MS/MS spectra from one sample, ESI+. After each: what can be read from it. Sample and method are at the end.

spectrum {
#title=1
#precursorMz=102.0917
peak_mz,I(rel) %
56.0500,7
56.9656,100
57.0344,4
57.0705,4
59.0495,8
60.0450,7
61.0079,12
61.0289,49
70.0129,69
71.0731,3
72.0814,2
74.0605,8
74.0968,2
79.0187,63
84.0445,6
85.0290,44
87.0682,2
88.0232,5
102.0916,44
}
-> Ion formula probably C5H12NO+. The call may need more than this one scan. Much of the strong signal is not assigned to this ion.

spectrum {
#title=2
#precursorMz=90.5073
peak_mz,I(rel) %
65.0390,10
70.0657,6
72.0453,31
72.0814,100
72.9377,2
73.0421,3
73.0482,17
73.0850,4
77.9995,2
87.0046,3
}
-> No confident formula. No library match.

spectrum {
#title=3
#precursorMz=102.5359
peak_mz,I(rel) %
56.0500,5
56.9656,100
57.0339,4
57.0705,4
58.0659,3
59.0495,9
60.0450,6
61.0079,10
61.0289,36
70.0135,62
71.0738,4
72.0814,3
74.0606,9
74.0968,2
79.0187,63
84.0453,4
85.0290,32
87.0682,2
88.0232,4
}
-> No confident formula. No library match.

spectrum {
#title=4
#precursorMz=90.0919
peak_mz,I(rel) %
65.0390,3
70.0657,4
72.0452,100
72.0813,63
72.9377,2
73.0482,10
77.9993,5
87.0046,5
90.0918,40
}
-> C4H12NO+; most likely C4H11NO as [M+H]+. No structure assigned.

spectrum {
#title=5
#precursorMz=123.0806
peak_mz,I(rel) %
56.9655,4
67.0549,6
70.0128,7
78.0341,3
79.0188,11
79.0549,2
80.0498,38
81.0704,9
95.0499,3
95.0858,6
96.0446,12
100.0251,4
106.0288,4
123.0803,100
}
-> C8H11O+; most likely C8H10O as [M+H]+. No structure assigned.

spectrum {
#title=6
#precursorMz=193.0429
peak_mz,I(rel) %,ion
135.0440,2,
146.9752,3,
152.0173,100,C7H6NOS+ (loss of C2H3N)
153.0207,3,
169.9900,2,
}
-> Ion formula probably C9H9N2OS+. (p = 0.52).

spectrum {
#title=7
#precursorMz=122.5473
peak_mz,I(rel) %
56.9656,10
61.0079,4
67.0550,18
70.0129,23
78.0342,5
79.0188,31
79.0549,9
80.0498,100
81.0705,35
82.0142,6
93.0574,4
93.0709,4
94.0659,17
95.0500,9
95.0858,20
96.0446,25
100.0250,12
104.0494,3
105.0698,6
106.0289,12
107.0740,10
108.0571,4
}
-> No confident formula. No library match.

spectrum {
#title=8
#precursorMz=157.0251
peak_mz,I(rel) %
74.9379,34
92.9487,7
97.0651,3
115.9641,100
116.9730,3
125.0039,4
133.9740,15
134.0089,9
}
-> Reads as inorganic or metal-containing ion. (p = 0.65).

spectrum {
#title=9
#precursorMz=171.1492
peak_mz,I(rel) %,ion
55.0547,11,C4H7+
57.0705,5,C4H9+
67.0549,5,C5H7+
68.9528,7,
69.0703,8,C5H9+
72.0452,67,C3H6NO+ (loss of C6H13N)
81.0703,6,C6H9+ (loss of C3H10N2O)
83.0859,23,C6H11+ (loss of C3H8N2O)
84.0452,21,C4H6NO+ (loss of C5H13N)
88.9085,5,
89.0714,81,C3H9N2O+ (loss of C6H10)
95.0858,8,C7H11+ (loss of C2H8N2O)
106.9764,5,
109.1016,6,C8H13+ (loss of CH6N2O)
111.0805,5,C7H11O+ (loss of C2H8N2)
118.9843,11,
129.9341,7,
130.0502,23,
147.9457,7,
148.9769,5,
154.9065,4,
171.1498,100,C9H19N2O+ (precursor)
}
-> C9H19N2O+; most likely C9H18N2O as [M+H]+. No structure assigned. (p = 0.89).
Ranked candidates for C9H18N2O [M+H]+: 3-Cyclohexyl-1,1-dimethylurea, CN(C)C(=O)NC1CCCCC1, p=14% | something else, p=86%

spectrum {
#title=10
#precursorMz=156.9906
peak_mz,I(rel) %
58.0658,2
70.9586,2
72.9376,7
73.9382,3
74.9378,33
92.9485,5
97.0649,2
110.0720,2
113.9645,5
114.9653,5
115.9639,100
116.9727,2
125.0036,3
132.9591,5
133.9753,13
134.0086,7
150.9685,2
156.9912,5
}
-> Reads as inorganic or metal-containing ion. (p = 0.80).

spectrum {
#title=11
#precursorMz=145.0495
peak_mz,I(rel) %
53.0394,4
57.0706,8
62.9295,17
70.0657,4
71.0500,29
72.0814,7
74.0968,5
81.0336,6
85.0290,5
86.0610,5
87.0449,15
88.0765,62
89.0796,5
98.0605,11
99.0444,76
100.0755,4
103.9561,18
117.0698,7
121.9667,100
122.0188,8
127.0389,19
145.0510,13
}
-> Ion formula C6H9O4+; adduct and structure open.

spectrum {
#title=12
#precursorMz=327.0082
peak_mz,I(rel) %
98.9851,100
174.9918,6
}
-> Ion formula C9H19Cl3O4P+; adduct and structure open.

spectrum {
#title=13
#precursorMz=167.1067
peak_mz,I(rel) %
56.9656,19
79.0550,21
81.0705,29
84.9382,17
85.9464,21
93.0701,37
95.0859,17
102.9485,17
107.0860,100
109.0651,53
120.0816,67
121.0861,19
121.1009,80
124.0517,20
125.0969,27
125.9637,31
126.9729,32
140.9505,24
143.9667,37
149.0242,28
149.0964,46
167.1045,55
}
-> Losses from the precursor: H2O to 149.0964, C2H2O to 125.0969, CH2O2 to 121.1009, C2H4O2 to 107.0860. Fragments with one fitting formula: 149.0964 C10H13O+, 125.0969 C8H13O+, 120.0816 C8H10N+, 109.0651 C7H9O+, 107.0860 C8H11+, 95.0859 C7H11+, 93.0701 C7H9+, 81.0705 C6H9+. Often a marker: 120.0816 (phenylalanine immonium); isomers are possible. No confident formula. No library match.

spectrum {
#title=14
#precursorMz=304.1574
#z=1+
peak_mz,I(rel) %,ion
56.0500,24,C3H6N+
58.9956,22,C2H3S+
67.0550,26,C5H7+
76.0220,35,C2H6NS+
86.0063,49,C3H4NS+
91.0542,21,C7H7+
93.0701,55,C7H9+
97.0108,50,C5H5S+
107.0860,31,C8H11+
109.1018,38,C8H13+
132.0115,72,C4H6NO2S+
135.0811,45,C9H11O+
151.0582,42,C9H11S+
154.1236,63,C9H16NO+
169.0683,33,C9H13OS+
200.1639,31,
212.1101,100,C11H18NOS+ (loss of C3H8O3)
230.1211,33,C11H20NO2S+ (loss of C3H6O2)
258.1151,32,
258.1507,32,
287.1295,53,
304.1577,82,C14H26NO4S+ (precursor)
}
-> C14H26NO4S+; most likely C14H25NO4S as [M+H]+. No structure assigned. Likely class: Carboxylic acids and derivatives. (p = 0.77).
Ranked candidates for C14H25NO4S [M+H]+: CCOC(=O)CCCCCCCC1NC(C(=O)O)CS1 (in silico), p=20% | something else, p=80%

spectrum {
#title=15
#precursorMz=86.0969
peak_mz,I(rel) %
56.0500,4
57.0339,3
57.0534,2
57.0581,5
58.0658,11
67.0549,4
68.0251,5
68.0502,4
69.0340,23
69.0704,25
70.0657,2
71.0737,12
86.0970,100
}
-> Losses from the precursor: NH3 to 69.0704, C2H4 to 58.0658. Fragments with one fitting formula: 70.0657 C4H8N+, 69.0704 C5H9+, 56.0500 C3H6N+. No confident formula. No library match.

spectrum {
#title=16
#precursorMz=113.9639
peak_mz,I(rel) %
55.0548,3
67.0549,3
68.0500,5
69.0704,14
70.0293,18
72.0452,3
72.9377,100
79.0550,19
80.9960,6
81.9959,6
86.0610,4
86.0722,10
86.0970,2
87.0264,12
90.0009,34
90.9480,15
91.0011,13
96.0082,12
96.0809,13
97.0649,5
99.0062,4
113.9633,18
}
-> No confident formula. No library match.

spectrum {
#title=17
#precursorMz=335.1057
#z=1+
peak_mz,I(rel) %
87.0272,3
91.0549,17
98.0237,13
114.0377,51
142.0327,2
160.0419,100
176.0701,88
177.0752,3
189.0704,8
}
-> Penicillin G, CC1(C)SC2C(NC(=O)Cc3ccccc3)C(=O)N2C1C(=O)O or a close isomer (C16H18N2O4S, [M+H]+).

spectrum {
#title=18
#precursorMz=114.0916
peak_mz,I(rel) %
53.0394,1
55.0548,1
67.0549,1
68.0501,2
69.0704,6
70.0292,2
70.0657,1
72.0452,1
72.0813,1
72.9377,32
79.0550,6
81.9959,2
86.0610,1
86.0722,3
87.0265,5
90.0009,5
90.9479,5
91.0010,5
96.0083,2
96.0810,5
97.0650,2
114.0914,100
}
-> [M+H]+ of C6H11NO; best candidate, uncertain: Caprolactam, OC1=NCCCCC1.

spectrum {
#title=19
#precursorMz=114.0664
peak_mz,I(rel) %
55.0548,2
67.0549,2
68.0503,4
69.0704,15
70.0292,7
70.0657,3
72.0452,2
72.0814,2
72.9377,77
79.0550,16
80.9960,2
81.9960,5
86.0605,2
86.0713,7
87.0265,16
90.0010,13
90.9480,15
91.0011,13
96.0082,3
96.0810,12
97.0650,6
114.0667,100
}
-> Ion formula probably C4H8N3O+.

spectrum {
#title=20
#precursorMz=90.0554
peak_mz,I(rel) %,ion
70.0657,2,
72.0452,100,C3H6NO+ (loss of H2O)
72.0814,35,
73.0481,7,
90.0552,8,C3H8NO2+ (precursor)
}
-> C3H8NO2+; most likely C3H7NO2 as [M+H]+. No structure assigned. (p = 0.87).
Ranked candidates for C3H7NO2 [M+H]+: Alanine, CC(N)C(=O)O, p=23% | 1-amino-1-hydroxypropan-2-one, CC(=O)C(N)O, p=4% | something else, p=73%

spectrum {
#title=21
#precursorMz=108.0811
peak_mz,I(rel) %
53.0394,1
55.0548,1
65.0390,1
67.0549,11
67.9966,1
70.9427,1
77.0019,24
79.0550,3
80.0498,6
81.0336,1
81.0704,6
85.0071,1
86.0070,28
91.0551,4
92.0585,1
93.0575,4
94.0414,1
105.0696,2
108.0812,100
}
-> Ion formula probably C7H10N+. The call may need more than this one scan.

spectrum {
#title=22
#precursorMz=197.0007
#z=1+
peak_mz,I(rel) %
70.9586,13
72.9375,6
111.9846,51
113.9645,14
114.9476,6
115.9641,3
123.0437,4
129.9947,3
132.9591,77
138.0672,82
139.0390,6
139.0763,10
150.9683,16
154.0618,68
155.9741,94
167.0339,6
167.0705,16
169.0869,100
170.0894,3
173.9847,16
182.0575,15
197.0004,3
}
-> Reads as inorganic or metal-containing ion. A better scan would help confirm this. (p = 0.78).

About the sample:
Organism listed for the study: Rattus norvegicus
Acquired on: Thermo Q Exactive HF-X Orbitrap
Method: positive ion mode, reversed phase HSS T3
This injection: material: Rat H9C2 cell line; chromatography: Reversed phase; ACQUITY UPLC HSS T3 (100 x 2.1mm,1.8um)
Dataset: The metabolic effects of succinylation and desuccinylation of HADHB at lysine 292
